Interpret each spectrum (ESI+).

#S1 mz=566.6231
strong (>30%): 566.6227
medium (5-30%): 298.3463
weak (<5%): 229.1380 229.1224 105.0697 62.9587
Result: Ion formula probably C38H80NO+. CE 30.

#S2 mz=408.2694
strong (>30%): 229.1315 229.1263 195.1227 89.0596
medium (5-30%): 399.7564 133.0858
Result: By mass alone: 133.0858 C6H13O3+, 89.0596 C4H9O2+. CE 30.

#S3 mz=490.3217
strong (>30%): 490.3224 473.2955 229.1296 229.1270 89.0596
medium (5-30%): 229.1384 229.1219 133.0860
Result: Mass differences fit NH3 to 473.2955. By mass alone: 133.0860 C6H13O3+, 89.0596 C4H9O2+. CE 30.

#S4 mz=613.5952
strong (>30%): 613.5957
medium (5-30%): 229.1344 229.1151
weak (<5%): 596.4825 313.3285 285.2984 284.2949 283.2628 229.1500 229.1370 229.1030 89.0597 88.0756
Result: The ion is C38H78NO4+. What was isolated is the M+1 isotope of that ion. CE 30.

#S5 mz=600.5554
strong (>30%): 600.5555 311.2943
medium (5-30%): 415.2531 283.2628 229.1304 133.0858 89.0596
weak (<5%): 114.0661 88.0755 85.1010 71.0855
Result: [M+NH4]+ of C36H70O5; a weak lead is 2-(2-hexadecanoyloxyethoxy)ethyl hexadecanoate, CCCCCCCCCCCCCCCC(=O)OCCOCCOC(=O)CCCCCCCCCCCCCCC or something close to it. CE 30.
Annotated peaks: 71.0855: C5H11+; 85.1010: C6H13+; 283.2628: C18H35O2+; 311.2943: C20H39O2+; 600.5555: C36H74NO5+ (precursor)
Candidates for C36H70O5 [M+NH4]+, with the chance of each: 0.65 2-(2-hexadecanoyloxyethoxy)ethyl hexadecanoate, CCCCCCCCCCCCCCCC(=O)OCCOCCOC(=O)CCCCCCCCCCCCCCC; 0.35 none of these

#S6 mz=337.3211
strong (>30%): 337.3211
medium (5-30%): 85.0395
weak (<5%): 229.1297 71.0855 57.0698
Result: Likely formula C21H40N2O ([M+H]+, ion C21H41N2O+). CE 30.
Annotated peaks: 57.0698: C4H9+; 71.0855: C5H11+; 85.0395: C3H5N2O+; 337.3211: C21H41N2O+ (precursor)

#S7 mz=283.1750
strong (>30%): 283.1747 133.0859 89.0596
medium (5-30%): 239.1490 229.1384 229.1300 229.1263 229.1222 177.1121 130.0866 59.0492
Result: [M+H]+ of C12H26O7; best candidate, uncertain: Hexaethylene glycol, OCCOCCOCCOCCOCCOCCO. Class: Organooxygen compounds. CE 30.
Annotated peaks: 59.0492: C3H7O+; 89.0596: C4H9O2+; 133.0859: C6H13O3+; 177.1121: C8H17O4+; 239.1490: C10H23O6+; 283.1747: C12H27O7+ (precursor)
Candidates for C12H26O7 [M+H]+, with the chance of each: 0.65 Hexaethylene glycol, OCCOCCOCCOCCOCCOCCO; 0.35 none of these

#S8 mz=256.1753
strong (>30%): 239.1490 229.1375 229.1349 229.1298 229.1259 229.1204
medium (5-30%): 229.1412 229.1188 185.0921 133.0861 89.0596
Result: The ion is C10H26NO6+. Another ion of the same compound would help confirm this. Much of the strong signal is not assigned to this ion. CE 30.

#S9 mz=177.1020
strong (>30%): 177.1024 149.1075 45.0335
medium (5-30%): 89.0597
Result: Likely formula C10H12N2O ([M+H]+, ion C10H13N2O+). CE 30.
Annotated peaks: 45.0335: C2H5O+; 149.1075: C9H13N2+; 177.1024: C10H13N2O+ (precursor)

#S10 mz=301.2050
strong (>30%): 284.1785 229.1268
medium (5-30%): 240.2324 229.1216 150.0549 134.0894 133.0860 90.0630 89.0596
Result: Ion formula probably C12H30NO7+. What was isolated is the M+1 isotope of that ion. CE 30.

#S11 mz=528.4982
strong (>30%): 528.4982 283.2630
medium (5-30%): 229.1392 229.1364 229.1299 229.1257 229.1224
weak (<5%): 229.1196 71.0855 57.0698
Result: Ion formula probably C32H66NO4+. Class: Fatty Acyls. CE 30.
Annotated peaks: 57.0698: C4H9+; 71.0855: C5H11+; 283.2630: C18H35O2+; 528.4982: C32H66NO4+ (precursor)

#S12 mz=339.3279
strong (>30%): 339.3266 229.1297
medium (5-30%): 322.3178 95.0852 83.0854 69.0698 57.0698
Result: Ion formula probably C21H41N2O+. What was isolated is the M+2 isotope of that ion. CE 30.

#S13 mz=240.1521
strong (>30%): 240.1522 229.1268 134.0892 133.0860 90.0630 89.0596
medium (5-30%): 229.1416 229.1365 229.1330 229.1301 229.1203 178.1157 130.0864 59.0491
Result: The ion is C10H23O6+. What was isolated is the M+1 isotope of that ion. CE 30.

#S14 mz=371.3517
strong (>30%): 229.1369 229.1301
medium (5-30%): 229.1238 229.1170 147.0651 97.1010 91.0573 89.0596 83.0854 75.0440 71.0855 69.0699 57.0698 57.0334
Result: Ion formula probably C23H47O3+. CE 30.

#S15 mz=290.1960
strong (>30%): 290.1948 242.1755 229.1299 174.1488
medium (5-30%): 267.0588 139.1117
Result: Ion formula probably C14H28NO5+. CE 30.
Annotated peaks: 139.1117: C9H15O+; 174.1488: C9H20NO2+; 242.1755: C13H24NO3+; 290.1948: C14H28NO5+ (precursor)

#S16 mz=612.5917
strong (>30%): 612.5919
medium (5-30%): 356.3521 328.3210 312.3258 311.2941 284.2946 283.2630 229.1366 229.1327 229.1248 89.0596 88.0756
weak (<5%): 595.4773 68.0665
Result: The ion is C38H78NO4+. CE 30.
Annotated peaks: 88.0756: C4H10NO+; 283.2630: C18H35O2+; 284.2946: C18H38NO+; 311.2941: C20H39O2+; 312.3258: C20H42NO+; 328.3210: C20H42NO2+; 356.3521: C22H46NO2+; 612.5919: C38H78NO4+ (precursor)
Candidates for C38H74O4 [M+NH4]+, with the chance of each: 0.30 Glycol distearate, CCCCCCCCCCCCCCCCCC(=O)OCCOC(=O)CCCCCCCCCCCCCCCCC; 0.70 none of these

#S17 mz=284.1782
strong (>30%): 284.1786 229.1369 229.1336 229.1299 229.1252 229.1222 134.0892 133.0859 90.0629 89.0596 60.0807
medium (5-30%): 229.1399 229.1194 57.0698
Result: The ion is C12H27O7+. What was isolated is the M+1 isotope of that ion. CE 30.

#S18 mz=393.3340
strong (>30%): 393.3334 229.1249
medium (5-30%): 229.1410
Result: Ion formula probably C23H46NaO3+. Another ion of the same compound would help confirm this. Much of the strong signal is not assigned to this ion. CE 30.

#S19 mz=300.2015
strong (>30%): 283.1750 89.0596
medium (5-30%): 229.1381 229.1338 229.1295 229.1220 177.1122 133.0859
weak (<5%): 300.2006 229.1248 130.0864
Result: Ion formula probably C12H30NO7+. CE 30.
Annotated peaks: 89.0596: C4H9O2+; 133.0859: C6H13O3+; 283.1750: C12H27O7+; 300.2006: C12H30NO7+ (precursor)
Candidates for C12H26O7 [M+NH4]+, with the chance of each: 0.30 Hexaethylene glycol, OCCOCCOCCOCCOCCOCCO; 0.04 COC(COCCOCCOCC(OC)OC)OC; 0.66 none of these

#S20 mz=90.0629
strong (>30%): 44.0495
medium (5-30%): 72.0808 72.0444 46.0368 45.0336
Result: Unassigned. CE 30.

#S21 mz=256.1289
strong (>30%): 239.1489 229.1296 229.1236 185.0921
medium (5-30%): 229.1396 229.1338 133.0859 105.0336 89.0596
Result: By mass alone: 133.0859 C6H13O3+, 89.0596 C4H9O2+. CE 30.

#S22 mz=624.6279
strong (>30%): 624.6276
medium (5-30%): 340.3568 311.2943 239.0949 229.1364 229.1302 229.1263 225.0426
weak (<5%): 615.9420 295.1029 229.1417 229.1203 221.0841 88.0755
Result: By mass alone: 88.0755 C4H10NO+. CE 30.

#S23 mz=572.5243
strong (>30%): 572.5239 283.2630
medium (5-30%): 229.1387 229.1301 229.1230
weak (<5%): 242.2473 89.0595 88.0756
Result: Ion formula probably C34H70NO5+. CE 30.
Annotated peaks: 88.0756: C4H10NO+; 283.2630: C18H35O2+; 572.5239: C34H70NO5+ (precursor)

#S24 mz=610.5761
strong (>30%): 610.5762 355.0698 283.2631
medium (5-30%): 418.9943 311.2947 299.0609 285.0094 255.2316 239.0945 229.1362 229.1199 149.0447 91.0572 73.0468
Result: Likely formula C38H72O4 ([M+NH4]+, ion C38H76NO4+). CE 30.

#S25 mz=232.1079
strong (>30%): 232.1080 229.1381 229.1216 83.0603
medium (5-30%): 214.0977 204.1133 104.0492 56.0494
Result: The ion is C12H14N3O2+. Class: Azoles. CE 30.
Annotated peaks: 56.0494: C3H6N+; 83.0603: C4H7N2+; 104.0492: C7H6N+; 204.1133: C11H14N3O+; 214.0977: C12H12N3O+; 232.1080: C12H14N3O2+ (precursor)

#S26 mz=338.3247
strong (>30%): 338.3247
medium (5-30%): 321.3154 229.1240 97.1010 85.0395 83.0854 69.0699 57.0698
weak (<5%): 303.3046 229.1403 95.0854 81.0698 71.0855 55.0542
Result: Ion formula probably C21H41N2O+. What was isolated is the M+1 isotope of that ion. CE 30.

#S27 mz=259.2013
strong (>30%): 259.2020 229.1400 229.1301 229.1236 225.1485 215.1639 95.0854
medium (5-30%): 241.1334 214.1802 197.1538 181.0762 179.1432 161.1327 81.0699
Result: Mass differences fit CH3NO to 214.1802. By mass alone: 95.0854 C7H11+, 81.0699 C6H9+. CE 30.

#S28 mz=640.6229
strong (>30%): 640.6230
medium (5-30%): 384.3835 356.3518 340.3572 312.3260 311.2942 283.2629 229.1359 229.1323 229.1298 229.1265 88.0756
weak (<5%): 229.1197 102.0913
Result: Ion formula probably C40H82NO4+. CE 30.
Annotated peaks: 88.0756: C4H10NO+; 102.0913: C5H12NO+; 283.2629: C18H35O2+; 311.2942: C20H39O2+; 312.3260: C20H42NO+; 340.3572: C22H46NO+; 356.3518: C22H46NO2+; 384.3835: C24H50NO2+; 640.6230: C40H82NO4+ (precursor)

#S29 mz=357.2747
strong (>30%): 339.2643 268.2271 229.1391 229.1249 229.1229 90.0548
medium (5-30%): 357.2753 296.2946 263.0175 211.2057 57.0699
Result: [M+H]+ of C19H36N2O4; a weak lead is 3-[[10-(hexylamino)-10-oxodecanoyl]amino]propanoic acid, CCCCCCNC(=O)CCCCCCCCC(=O)NCCC(=O)O or something close to it. CE 30.
